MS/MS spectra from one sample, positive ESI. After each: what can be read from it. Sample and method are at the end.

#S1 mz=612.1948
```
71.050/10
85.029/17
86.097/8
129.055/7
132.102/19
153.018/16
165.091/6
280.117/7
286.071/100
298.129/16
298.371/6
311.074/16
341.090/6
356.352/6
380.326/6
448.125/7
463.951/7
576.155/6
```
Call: Fragments with one fitting formula: 132.102 C6H14NO2+, 129.055 C6H9O3+, 86.097 C5H12N+, 85.029 C4H5O2+, 71.050 C4H7O+. Tentative formulas, best first: C27H34NO15+ 0.14; C31H31N3NaO9+ 0.09. Retention time: 1.9 min.

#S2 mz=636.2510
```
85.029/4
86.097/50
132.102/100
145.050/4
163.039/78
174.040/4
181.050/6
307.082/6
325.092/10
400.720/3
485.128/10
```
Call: Tentative formulas, best first: C27H42NO16+ 0.71. Assuming C27H42NO16+: peaks explained: 325.092 C15H17O8+, 307.082 C15H15O7+, 181.050 C9H9O4+, 163.039 C9H7O3+, 145.050 C6H9O4+, 85.029 C4H5O2+. Retention time: 1.9 min.

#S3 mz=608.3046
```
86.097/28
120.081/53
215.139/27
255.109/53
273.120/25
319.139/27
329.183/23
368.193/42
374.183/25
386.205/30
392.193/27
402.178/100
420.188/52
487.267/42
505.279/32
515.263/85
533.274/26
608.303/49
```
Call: Mass differences fit C2H5NO2 to 533.274. Fragments with one fitting formula: 120.081 C8H10N+, 86.097 C5H12N+. Retention time: 3.7 min.

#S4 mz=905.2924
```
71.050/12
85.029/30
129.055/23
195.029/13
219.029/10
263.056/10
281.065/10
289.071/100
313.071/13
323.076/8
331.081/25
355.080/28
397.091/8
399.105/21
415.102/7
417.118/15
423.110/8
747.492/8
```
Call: Likely formula C39H52O24 ([M+H]+, ion C39H53O24+). Retention time: 3.8 min.
Fragment ions: 71.050: C4H7O+; 85.029: C4H5O2+; 129.055: C6H9O3+; 195.029: C9H7O5+; 219.029: C11H7O5+; 263.056: C13H11O6+; 281.065: C13H13O7+; 289.071: C15H13O6+; 313.071: C17H13O6+; 323.076: C15H15O8+; 331.081: C17H15O7+; 397.091: C21H17O8+; 415.102: C21H19O9+; 417.118: C21H21O9+; 423.110: C23H19O8+
Ranked candidates for C39H52O24 [M+H]+: CC1OC(OCC2OC(Oc3cc(O)c4c(c3)OC(c3ccc(OC5OC(COC6OC(C)C(O)C(O)C6O)C(O)C(O)C5O)c(O)c3)CC4=O)C(O)C(O)C2O)C(O)C(O)C1O: 0.14; CC1OC(OCC2OC(OC3C(OC4C(=O)c5c(O)cc(OC6OC(C)C(O)C(O)C6O)cc5OC4c4ccc(O)cc4)OC(CO)C(O)C3O)C(O)C(O)C2O)C(O)C(O)C1O: 0.13; CC1OC(OC2C(Oc3cc(O)c4c(c3)OC(c3ccc(O)cc3)CC4=O)OC(COC3OC(CO)C(OC4OC(CO)C(O)C(O)C4O)C(O)C3O)C(O)C2O)C(O)C(O)C1O: 0.07; none of these: 0.66

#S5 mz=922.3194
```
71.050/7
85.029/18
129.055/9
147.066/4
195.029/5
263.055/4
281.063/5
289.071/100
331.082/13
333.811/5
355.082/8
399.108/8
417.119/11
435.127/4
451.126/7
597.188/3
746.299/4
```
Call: Likely formula C39H52O24 ([M+NH4]+, ion C39H56NO24+). Class: Flavonoids. Retention time: 3.8 min.
Fragment ions: 71.050: C4H7O+; 85.029: C4H5O2+; 129.055: C6H9O3+; 147.066: C6H11O4+; 195.029: C9H7O5+; 289.071: C15H13O6+; 331.082: C17H15O7+; 355.082: C19H15O7+; 399.108: C21H19O8+; 417.119: C21H21O9+; 435.127: C21H23O10+; 451.126: C21H23O11+
Ranked candidates for C39H52O24 [M+NH4]+: CC1OC(OCC2OC(Oc3cc(O)c4c(c3)OC(c3ccc(OC5OC(COC6OC(C)C(O)C(O)C6O)C(O)C(O)C5O)c(O)c3)CC4=O)C(O)C(O)C2O)C(O)C(O)C1O: 0.16; none of these: 0.84

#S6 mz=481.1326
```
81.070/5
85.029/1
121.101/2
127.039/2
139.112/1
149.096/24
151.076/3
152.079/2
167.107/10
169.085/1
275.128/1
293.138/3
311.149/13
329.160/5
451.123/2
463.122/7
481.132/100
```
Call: Likely formula C22H24O12 ([M+H]+, ion C22H25O12+). This scan alone may not settle the call. Retention time: 3.8 min.
Fragment ions: 81.070: C6H9+; 85.029: C4H5O2+; 121.101: C9H13+; 127.039: C6H7O3+; 139.112: C9H15O+; 149.096: C10H13O+; 151.076: C9H11O2+; 167.107: C10H15O2+; 169.085: C9H13O3+; 293.138: C16H21O5+; 451.123: C21H23O11+ loss of CH2O; 481.132: C22H25O12+ (precursor)

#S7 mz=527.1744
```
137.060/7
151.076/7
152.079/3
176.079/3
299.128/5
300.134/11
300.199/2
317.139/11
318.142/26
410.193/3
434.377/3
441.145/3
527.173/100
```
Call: Best ion formula, uncertain: C22H32NaO13+. This scan alone may not settle the call. Retention time: 4.0 min.

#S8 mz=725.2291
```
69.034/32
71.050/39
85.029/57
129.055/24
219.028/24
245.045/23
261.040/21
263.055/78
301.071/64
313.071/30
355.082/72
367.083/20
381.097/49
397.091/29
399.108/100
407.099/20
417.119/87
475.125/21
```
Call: [M+H]+ of C33H40O18; a weak lead is Melitidin, CC1OC(OC2C(Oc3cc(O)c4c(c3)OC(c3ccc(O)cc3)CC4=O)OC(COC(=O)CC(C)(O)CC(=O)O)C(O)C2O)C(O)C(O)C1O or something close to it. Retention time: 4.3 min.
Fragment ions: 69.034: C4H5O+; 71.050: C4H7O+; 85.029: C4H5O2+; 129.055: C6H9O3+; 219.028: C11H7O5+; 245.045: C13H9O5+; 261.040: C13H9O6+; 263.055: C13H11O6+; 301.071: C16H13O6+; 313.071: C17H13O6+; 355.082: C19H15O7+; 367.083: C20H15O7+; 381.097: C21H17O7+; 397.091: C21H17O8+; 399.108: C21H19O8+; 407.099: C19H19O10+; 417.119: C21H21O9+; 475.125: C23H23O11+

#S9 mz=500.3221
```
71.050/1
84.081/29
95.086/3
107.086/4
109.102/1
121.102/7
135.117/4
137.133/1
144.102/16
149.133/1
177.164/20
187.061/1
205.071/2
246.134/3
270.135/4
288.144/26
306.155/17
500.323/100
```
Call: Tentative formulas, best first: C26H46NO8+ 0.77. Assuming C26H46NO8+: fragments: 306.155 C13H24NO7+, 288.144 C13H22NO6+, 270.135 C13H20NO5+, 246.134 C11H20NO5+, 205.071 C8H13O6+, 187.061 C8H11O5+, 177.164 C13H21+, 149.133 C11H17+, 144.102 C7H14NO2+, 137.133 C10H17+, 135.117 C10H15+, 121.102 C9H13+, 109.102 C8H13+, 107.086 C8H11+, 95.086 C7H11+, 84.081 C5H10N+, 71.050 C4H7O+. Retention time: 4.4 min.

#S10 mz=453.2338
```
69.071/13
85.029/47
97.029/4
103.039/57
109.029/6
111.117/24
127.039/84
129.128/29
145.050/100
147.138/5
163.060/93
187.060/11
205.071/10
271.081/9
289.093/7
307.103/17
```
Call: Likely formula C20H36O11 ([M+H]+, ion C20H37O11+). Retention time: 4.5 min.
Fragment ions: 69.071: C5H9+; 85.029: C4H5O2+; 97.029: C5H5O2+; 103.039: C4H7O3+; 109.029: C6H5O2+; 111.117: C8H15+; 127.039: C6H7O3+; 129.128: C8H17O+; 145.050: C6H9O4+; 147.138: C8H19O2+; 163.060: C6H11O5+; 187.060: C8H11O5+; 205.071: C8H13O6+; 307.103: C12H19O9+

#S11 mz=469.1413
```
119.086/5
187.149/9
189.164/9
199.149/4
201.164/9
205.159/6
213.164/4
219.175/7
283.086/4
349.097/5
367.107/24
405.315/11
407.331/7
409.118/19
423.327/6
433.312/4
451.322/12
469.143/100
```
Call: Fragments with one fitting formula: 119.086 C9H11+. Retention time: 4.5 min.

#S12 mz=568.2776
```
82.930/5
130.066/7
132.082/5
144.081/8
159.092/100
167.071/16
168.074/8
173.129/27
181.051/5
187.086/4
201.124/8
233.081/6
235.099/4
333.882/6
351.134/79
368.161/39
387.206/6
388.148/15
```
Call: Best ion formula, uncertain: C29H38N5O7+. Retention time: 4.5 min.
Fragment ions: 130.066: C9H8N+; 144.081: C10H10N+; 159.092: C10H11N2+; 167.071: C9H11O3+; 173.129: C8H17N2O2+; 201.124: C9H17N2O3+; 235.099: C14H11N4+; 351.134: C20H19N2O4+; 368.161: C20H22N3O4+

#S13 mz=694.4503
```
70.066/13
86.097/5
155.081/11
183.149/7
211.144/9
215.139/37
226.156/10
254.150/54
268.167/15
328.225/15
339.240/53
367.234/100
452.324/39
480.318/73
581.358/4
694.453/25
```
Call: Best ion formula, uncertain: C34H60N7O8+. Retention time: 4.6 min.
Fragment ions: 70.066: C4H8N+; 86.097: C5H12N+; 155.081: C7H11N2O2+; 183.149: C10H19N2O+; 211.144: C11H19N2O2+; 215.139: C10H19N2O3+; 226.156: C11H20N3O2+; 254.150: C12H20N3O3+; 268.167: C13H22N3O3+; 328.225: C17H26N7+; 480.318: C24H42N5O5+; 694.453: C34H60N7O8+ (precursor)

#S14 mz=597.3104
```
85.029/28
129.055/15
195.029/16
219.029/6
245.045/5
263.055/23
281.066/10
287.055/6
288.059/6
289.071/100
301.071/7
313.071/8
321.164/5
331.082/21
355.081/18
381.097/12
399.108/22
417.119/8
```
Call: Fragments with one fitting formula: 129.055 C6H9O3+, 85.029 C4H5O2+. Retention time: 4.7 min.

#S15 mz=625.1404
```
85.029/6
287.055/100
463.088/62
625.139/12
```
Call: [M+H]+ of C27H28O17; a weak lead is Luteolin 7-glucuronide-3'-glucoside, O=C(O)C1OC(Oc2cc(O)c3c(=O)cc(-c4ccc(O)c(OC5OC(CO)C(O)C(O)C5O)c4)oc3c2)C(O)C(O)C1O or something close to it. Class: Flavonoids. Retention time: 4.7 min.
Fragment ions: 85.029: C4H5O2+; 287.055: C15H11O6+; 463.088: C21H19O12+; 625.139: C27H29O17+ (precursor)
Ranked candidates for C27H28O17 [M+H]+: Luteolin 7-glucuronide-3'-glucoside, O=C(O)C1OC(Oc2cc(O)c3c(=O)cc(-c4ccc(O)c(OC5OC(CO)C(O)C(O)C5O)c4)oc3c2)C(O)C(O)C1O: 0.08; Luteolin 4'-glucoside 7-galacturonide, O=C(O)C1OC(Oc2cc(O)c3c(=O)cc(-c4ccc(OC5OC(CO)C(O)C(O)C5O)c(O)c4)oc3c2)C(O)C(O)C1O: 0.07; none of these: 0.85

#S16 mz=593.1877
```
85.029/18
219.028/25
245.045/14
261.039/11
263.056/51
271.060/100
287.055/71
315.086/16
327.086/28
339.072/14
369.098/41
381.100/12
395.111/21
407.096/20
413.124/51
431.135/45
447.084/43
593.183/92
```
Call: Mass differences fit C6H10O5 to 431.135, C6H12O6 to 413.124. Fragments with one fitting formula: 85.029 C4H5O2+. Retention time: 4.8 min.

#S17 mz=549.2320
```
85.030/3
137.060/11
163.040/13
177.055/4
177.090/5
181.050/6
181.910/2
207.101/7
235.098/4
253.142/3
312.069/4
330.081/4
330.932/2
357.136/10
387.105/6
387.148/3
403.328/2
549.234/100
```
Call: Tentative formulas, best first: C22H38N4O10P+ 0.09. Retention time: 4.8 min.

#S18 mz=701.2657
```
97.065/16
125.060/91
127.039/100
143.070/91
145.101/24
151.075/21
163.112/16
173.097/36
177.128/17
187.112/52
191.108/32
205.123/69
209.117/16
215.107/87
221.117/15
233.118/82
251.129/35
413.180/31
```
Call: Best ion formula, uncertain: C32H45O17+. Retention time: 4.9 min.
Fragment ions: 97.065: C6H9O+; 125.060: C7H9O2+; 127.039: C6H7O3+; 143.070: C7H11O3+; 145.101: C11H13+; 151.075: C9H11O2+; 163.112: C11H15O+; 173.097: C12H13O+; 177.128: C12H17O+; 187.112: C13H15O+; 191.108: C12H15O2+; 205.123: C13H17O2+; 209.117: C12H17O3+; 215.107: C14H15O2+; 221.117: C13H17O3+; 233.118: C14H17O3+; 251.129: C14H19O4+; 413.180: C20H29O9+

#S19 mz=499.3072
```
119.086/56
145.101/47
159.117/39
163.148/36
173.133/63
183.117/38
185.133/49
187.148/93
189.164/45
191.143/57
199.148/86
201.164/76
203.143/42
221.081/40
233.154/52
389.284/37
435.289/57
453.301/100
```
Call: Best ion formula, uncertain: C30H43O6+. Retention time: 4.9 min.
Fragment ions: 119.086: C9H11+; 145.101: C11H13+; 159.117: C12H15+; 163.148: C12H19+; 173.133: C13H17+; 183.117: C14H15+; 185.133: C14H17+; 187.148: C14H19+; 189.164: C14H21+; 191.143: C13H19O+; 199.148: C15H19+; 201.164: C15H21+; 203.143: C14H19O+; 221.081: C12H13O4+; 233.154: C15H21O2+; 389.284: C28H37O+; 435.289: C29H39O3+ loss of CH2O2 + H2O; 453.301: C29H41O4+ loss of CH2O2

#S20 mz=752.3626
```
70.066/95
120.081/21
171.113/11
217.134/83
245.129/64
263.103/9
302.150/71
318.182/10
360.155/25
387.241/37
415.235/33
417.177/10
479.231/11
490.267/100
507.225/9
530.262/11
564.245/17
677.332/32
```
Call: Likely formula C37H49N7O10 ([M+H]+, ion C37H50N7O10+). Retention time: 4.9 min.
Fragment ions: 70.066: C4H8N+; 120.081: C8H10N+; 171.113: C8H15N2O2+; 217.134: C13H17N2O+; 245.129: C14H17N2O2+; 302.150: C16H20N3O3+; 318.182: C17H24N3O3+; 360.155: C18H22N3O5+; 387.241: C21H31N4O3+; 530.262: C26H36N5O7+; 564.245: C29H34N5O7+; 677.332: C35H45N6O8+ loss of C2H5NO2
Ranked candidates: CC(C)CC(NC(=O)C(Cc1ccccc1)NC(=O)C1CCCN1C(=O)C(CC(N)=O)NC(=O)C(Cc1ccccc1)NC(=O)C(N)CC(=O)O)C(=O)O as [M+H]+ (in silico): 0.11; CC(C)CC1NC(=O)C(Cc2ccccc2)NC(=O)C2CCCN2C(=O)C(CC(=O)O)NC(=O)C(Cc2ccccc2)NC(=O)C(CC(=O)O)NC1=O as [M+NH4]+: 0.10; none of these: 0.79

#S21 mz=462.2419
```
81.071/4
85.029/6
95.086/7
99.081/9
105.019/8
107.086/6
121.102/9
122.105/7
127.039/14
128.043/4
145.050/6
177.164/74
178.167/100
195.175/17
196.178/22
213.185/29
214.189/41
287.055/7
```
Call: The ion is C22H37O10+. What was isolated is the M+1 isotope of that ion. Retention time: 5.0 min.

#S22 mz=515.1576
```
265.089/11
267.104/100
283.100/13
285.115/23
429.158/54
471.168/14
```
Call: Mass differences fit CO2 to 471.168, C3H2O3 to 429.158. Tentative formulas, best first: C23H31O11S+ 0.85. Top candidate: [M+H]+ of C23H30O11S. Assuming C23H31O11S+: assigned ions: 471.168 C22H31O9S+, 429.158 C20H29O8S+, 285.115 C14H21O4S+, 283.100 C14H19O4S+, 267.104 C14H19O3S+, 265.089 C14H17O3S+. Retention time: 5.0 min.

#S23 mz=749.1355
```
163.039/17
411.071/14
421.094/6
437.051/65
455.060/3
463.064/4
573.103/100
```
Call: Likely formula C36H28O18 ([M+H]+, ion C36H29O18+). Class: Flavonoids. Retention time: 5.0 min.
Fragment ions: 163.039: C9H7O3+; 411.071: C21H15O9+; 421.094: C23H17O8+; 437.051: C22H13O10+; 573.103: C30H21O12+

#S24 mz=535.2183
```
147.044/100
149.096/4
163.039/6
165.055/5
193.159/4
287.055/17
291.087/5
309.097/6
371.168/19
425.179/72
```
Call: Best ion formula, uncertain: C27H35O11+. Retention time: 5.3 min.
Fragment ions: 147.044: C9H7O2+; 163.039: C9H7O3+; 165.055: C9H9O3+; 287.055: C15H11O6+; 291.087: C15H15O6+; 309.097: C15H17O7+

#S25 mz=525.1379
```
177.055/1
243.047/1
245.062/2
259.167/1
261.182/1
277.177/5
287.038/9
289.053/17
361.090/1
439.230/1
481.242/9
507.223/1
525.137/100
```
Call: Likely formula C25H26O11 ([M+Na]+, ion C25H26NaO11+). Retention time: 5.3 min.
Fragment ions: 243.047: C8H12NaO7+; 245.062: C8H14NaO7+; 287.038: C9H12NaO9+; 289.053: C9H14NaO9+; 361.090: C16H18NaO8+; 525.137: C25H26NaO11+ (precursor)

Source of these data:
Species: Mentha x piperita
Acquired on: Orbitrap Fusion
Setting: botanical garden, adult live plants
Material: leaf
Data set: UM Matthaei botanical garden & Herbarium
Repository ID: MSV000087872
